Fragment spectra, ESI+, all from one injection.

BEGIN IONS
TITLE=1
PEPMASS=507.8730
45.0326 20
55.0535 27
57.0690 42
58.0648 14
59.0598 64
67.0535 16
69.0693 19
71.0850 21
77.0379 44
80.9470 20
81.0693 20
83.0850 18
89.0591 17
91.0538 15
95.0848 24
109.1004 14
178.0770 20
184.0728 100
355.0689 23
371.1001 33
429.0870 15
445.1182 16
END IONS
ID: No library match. No formula scored well. Fragments with one fitting formula: 91.0538 C7H7+, 58.0648 C3H8N+. Possible markers: 91.0538 (benzyl or tropylium). Retention time: 1148 s.

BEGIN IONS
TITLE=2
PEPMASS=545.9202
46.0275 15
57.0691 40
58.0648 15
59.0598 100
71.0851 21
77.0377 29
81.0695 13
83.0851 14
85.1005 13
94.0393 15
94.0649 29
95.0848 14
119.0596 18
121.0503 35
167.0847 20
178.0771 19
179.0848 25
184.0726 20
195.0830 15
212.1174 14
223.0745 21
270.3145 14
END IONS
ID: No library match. No formula scored well. Fragments with one fitting formula: 94.0649 C6H8N+, 81.0695 C6H9+, 58.0648 C3H8N+. Retention time: 1148 s.

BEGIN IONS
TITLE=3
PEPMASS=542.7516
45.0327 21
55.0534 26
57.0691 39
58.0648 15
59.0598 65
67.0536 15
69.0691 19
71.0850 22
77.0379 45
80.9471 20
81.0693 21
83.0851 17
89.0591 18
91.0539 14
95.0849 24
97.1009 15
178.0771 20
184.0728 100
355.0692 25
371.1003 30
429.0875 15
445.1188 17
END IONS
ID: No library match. No formula scored well. Fragments with one fitting formula: 97.1009 C7H13+, 91.0539 C7H7+, 83.0851 C6H11+, 58.0648 C3H8N+. Retention time: 1149 s.

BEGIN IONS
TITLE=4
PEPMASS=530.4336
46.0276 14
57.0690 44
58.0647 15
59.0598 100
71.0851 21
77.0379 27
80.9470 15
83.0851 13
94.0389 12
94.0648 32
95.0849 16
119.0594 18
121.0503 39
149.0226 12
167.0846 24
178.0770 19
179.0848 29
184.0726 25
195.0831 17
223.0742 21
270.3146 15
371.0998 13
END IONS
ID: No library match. No formula scored well. Fragments with one fitting formula: 94.0648 C6H8N+, 58.0647 C3H8N+. Retention time: 1149 s.

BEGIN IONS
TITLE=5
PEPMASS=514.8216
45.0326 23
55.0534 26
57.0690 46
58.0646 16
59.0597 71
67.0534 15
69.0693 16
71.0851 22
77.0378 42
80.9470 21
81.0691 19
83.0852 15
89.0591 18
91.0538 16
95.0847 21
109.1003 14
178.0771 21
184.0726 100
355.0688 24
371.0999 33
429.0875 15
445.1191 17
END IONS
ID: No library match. No formula scored well. Fragments with one fitting formula: 83.0852 C6H11+. Retention time: 1149 s.

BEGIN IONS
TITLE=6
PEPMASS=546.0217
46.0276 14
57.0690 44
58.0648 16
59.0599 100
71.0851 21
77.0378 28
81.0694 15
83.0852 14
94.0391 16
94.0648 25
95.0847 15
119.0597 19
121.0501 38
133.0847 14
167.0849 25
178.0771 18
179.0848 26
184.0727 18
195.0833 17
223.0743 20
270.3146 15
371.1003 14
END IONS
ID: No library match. No formula scored well. Fragments with one fitting formula: 94.0648 C6H8N+, 83.0852 C6H11+, 58.0648 C3H8N+. Retention time: 1150 s.

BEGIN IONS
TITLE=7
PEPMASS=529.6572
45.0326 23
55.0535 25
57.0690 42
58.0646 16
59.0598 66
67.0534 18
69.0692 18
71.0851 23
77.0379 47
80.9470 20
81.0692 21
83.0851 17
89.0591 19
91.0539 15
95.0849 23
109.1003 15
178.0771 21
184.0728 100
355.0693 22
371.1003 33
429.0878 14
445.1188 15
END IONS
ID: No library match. No formula scored well. Fragments with one fitting formula: 91.0539 C7H7+. Retention time: 1150 s.

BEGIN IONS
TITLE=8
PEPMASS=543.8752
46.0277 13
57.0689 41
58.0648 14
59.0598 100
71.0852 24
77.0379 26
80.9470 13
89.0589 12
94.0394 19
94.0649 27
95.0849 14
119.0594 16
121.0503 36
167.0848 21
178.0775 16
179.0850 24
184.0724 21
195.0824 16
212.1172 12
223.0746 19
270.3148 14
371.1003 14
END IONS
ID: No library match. No formula scored well. Fragments with one fitting formula: 94.0649 C6H8N+, 71.0852 C5H11+, 58.0648 C3H8N+. Retention time: 1151 s.

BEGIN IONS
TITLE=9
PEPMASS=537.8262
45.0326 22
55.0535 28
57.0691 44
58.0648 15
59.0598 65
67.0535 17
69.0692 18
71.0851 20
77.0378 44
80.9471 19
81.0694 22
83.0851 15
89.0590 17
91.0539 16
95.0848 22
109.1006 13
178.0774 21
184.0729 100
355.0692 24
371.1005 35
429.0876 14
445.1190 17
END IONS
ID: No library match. No formula scored well. Fragments with one fitting formula: 91.0539 C7H7+, 83.0851 C6H11+, 71.0851 C5H11+, 58.0648 C3H8N+. Possible markers: 91.0539 (benzyl or tropylium). Retention time: 1151 s.

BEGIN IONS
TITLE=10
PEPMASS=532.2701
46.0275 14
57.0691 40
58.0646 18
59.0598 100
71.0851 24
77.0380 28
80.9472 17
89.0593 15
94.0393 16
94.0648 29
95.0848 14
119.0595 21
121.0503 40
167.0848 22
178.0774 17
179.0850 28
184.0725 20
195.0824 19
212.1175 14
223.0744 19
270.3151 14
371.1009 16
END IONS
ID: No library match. No formula scored well. Fragments with one fitting formula: 94.0648 C6H8N+, 89.0593 C4H9O2+. Possible markers: 89.0593 (polyethylene glycol unit). Retention time: 1152 s.

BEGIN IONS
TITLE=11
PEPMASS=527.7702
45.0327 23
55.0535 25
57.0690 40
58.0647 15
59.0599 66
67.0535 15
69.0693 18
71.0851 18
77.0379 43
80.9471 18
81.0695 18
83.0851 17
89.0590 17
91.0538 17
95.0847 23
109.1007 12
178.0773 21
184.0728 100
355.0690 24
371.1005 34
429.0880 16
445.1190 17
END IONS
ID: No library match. No formula scored well. Fragments with one fitting formula: 91.0538 C7H7+, 81.0695 C6H9+, 71.0851 C5H11+. Possible markers: 91.0538 (benzyl or tropylium). Retention time: 1152 s.

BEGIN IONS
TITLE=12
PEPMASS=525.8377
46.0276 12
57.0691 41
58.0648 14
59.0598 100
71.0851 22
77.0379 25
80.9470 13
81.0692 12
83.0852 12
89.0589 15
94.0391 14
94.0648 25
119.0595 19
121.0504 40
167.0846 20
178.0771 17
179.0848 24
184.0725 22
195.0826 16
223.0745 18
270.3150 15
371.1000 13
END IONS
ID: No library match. No formula scored well. Fragments with one fitting formula: 94.0648 C6H8N+, 83.0852 C6H11+, 71.0851 C5H11+, 58.0648 C3H8N+. Retention time: 1152 s.

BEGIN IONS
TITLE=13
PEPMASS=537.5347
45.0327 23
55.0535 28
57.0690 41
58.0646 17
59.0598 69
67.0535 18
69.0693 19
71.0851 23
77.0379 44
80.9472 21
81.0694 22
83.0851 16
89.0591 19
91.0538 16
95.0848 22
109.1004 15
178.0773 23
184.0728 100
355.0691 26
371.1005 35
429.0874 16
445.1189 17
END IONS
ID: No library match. No formula scored well. Fragments with one fitting formula: 91.0538 C7H7+, 83.0851 C6H11+. Possible markers: 91.0538 (benzyl or tropylium). Retention time: 1153 s.

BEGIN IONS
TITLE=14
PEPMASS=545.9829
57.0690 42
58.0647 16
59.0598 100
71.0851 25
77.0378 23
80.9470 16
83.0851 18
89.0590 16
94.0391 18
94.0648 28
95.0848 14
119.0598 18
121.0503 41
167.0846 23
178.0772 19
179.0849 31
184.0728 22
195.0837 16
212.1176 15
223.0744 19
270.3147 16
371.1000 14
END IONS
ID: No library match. No formula scored well. Fragments with one fitting formula: 94.0648 C6H8N+, 71.0851 C5H11+. Retention time: 1153 s.

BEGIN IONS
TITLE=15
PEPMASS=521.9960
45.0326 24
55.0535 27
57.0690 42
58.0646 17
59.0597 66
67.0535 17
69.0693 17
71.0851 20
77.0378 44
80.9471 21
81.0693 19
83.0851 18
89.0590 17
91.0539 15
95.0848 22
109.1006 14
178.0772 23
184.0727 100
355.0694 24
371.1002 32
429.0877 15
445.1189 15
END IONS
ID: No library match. No formula scored well. Fragments with one fitting formula: 91.0539 C7H7+, 71.0851 C5H11+. Possible markers: 91.0539 (benzyl or tropylium). Retention time: 1153 s.

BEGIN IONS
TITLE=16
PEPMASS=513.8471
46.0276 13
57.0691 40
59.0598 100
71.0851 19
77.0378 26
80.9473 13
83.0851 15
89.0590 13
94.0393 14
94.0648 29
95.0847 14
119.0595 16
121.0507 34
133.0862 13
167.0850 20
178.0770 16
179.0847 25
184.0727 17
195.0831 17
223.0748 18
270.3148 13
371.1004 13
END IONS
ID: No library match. No formula scored well. Fragments with one fitting formula: 94.0648 C6H8N+, 71.0851 C5H11+. Retention time: 1154 s.

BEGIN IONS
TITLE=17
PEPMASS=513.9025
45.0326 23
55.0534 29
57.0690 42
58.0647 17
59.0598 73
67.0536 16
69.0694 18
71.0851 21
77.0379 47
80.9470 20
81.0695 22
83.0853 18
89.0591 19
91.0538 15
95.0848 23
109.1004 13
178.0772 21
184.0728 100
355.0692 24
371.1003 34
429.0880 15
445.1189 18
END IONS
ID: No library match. No formula scored well. Fragments with one fitting formula: 91.0538 C7H7+, 83.0853 C6H11+, 81.0695 C6H9+. Possible markers: 91.0538 (benzyl or tropylium). Retention time: 1154 s.

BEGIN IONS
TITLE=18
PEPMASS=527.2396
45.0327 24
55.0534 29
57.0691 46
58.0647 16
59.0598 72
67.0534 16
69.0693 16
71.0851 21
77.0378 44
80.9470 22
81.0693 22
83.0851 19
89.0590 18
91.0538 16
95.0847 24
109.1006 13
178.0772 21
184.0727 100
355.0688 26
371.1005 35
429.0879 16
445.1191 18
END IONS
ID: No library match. No formula scored well. Fragments with one fitting formula: 71.0851 C5H11+. Retention time: 1155 s.

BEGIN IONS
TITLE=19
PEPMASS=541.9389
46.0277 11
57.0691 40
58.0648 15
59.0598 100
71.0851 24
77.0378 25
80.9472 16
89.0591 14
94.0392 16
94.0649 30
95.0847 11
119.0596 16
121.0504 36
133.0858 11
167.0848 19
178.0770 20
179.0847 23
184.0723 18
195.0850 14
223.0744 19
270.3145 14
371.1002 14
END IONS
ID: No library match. No formula scored well. Fragments with one fitting formula: 94.0649 C6H8N+, 71.0851 C5H11+, 58.0648 C3H8N+. Retention time: 1155 s.

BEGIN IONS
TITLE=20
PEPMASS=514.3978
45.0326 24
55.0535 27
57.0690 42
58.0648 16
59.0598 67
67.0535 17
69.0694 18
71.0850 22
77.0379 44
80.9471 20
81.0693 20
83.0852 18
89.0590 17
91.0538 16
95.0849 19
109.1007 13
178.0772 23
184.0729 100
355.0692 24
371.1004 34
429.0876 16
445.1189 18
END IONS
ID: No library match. No formula scored well. Fragments with one fitting formula: 91.0538 C7H7+, 83.0852 C6H11+, 58.0648 C3H8N+. Possible markers: 91.0538 (benzyl or tropylium). Retention time: 1156 s.

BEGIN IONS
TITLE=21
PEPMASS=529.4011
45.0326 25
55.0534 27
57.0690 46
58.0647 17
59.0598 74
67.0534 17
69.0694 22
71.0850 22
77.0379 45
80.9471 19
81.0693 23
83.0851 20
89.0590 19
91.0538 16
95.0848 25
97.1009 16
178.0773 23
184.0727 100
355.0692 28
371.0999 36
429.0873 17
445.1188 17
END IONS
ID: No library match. No formula scored well. Fragments with one fitting formula: 97.1009 C7H13+, 91.0538 C7H7+. Possible markers: 91.0538 (benzyl or tropylium). Retention time: 1156 s.

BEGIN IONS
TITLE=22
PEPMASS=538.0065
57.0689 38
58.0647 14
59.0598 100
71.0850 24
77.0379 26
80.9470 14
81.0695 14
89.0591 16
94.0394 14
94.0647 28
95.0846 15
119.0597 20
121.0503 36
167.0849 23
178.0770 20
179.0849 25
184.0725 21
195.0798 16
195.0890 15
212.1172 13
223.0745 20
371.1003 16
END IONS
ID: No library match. No formula scored well. Fragments with one fitting formula: 94.0647 C6H8N+, 81.0695 C6H9+, 58.0647 C3H8N+. Retention time: 1157 s.

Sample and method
Study organism: Water
Preparation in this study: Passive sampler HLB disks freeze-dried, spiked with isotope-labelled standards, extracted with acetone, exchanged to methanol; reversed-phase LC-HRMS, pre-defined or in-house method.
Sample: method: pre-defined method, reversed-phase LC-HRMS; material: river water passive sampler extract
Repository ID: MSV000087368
